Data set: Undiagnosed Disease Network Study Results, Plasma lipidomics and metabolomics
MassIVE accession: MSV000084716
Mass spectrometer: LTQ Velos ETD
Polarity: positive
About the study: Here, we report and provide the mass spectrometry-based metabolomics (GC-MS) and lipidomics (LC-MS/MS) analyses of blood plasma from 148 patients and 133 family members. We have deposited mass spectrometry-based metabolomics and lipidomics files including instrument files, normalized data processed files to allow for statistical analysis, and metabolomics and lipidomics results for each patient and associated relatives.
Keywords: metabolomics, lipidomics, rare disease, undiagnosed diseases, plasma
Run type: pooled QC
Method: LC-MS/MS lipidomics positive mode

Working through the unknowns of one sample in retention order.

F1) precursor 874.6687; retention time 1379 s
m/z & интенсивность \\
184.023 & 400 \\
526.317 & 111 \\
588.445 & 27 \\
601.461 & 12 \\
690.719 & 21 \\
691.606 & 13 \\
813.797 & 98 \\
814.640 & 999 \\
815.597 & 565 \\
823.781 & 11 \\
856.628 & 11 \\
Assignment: Tentative composition C52H93NO7P+. This scan alone may not settle the call.

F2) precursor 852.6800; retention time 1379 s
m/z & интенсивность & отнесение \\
125.000 & 38 &  \\
184.074 & 999 & C5H15NO4P+ \\
185.077 & 208 &  \\
186.078 & 68 &  \\
852.684 & 48 & precursor \\
Assignment: Ion C50H95NO7P+, likely [M+H]+ of C50H94NO7P; structure open. Likely class: Glycerophospholipids. This scan alone may not settle the call.

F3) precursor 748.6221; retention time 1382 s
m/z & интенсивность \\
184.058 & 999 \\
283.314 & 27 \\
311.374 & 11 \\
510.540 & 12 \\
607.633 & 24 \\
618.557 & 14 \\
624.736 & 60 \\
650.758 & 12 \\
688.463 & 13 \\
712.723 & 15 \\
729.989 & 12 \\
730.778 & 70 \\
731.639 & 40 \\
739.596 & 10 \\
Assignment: Tentative composition C42H87NO7P+.

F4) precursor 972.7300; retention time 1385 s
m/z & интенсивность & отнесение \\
630.614 & 395 &  \\
648.602 & 122 &  \\
792.741 & 33 &  \\
810.770 & 25 &  \\
912.650 & 11 &  \\
913.595 & 15 &  \\
954.729 & 999 & C54H100NO12+ loss of H2O \\
Assignment: Tentatively the lipid Hex2Cer 42:2;O2 (C54H101NO13, [M+H]+).

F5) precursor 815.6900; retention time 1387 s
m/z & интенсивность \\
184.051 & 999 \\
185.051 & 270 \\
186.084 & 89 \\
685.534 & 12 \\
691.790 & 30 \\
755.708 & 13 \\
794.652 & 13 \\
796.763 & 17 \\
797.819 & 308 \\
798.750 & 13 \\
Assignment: Tentative composition C47H94N2O6P+. What was isolated is the M+2 isotope of that ion.

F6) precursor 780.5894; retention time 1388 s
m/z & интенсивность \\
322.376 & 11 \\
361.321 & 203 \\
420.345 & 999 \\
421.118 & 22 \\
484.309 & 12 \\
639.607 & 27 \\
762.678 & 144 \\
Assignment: Tentative composition C45H83NO7P+.

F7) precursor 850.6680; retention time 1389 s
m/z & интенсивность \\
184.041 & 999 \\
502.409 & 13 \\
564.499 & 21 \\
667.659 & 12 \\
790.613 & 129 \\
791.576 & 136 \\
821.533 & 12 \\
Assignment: Tentative composition C50H93NO7P+. This scan alone may not settle the call. Much of the strong signal is not assigned to this ion.

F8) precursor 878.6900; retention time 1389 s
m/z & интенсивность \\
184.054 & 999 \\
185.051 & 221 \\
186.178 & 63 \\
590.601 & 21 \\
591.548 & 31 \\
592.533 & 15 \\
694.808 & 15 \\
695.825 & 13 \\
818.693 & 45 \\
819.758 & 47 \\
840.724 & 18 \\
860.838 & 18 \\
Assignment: Tentative composition C52H95NO7P+. What was isolated is the M+2 isotope of that ion.
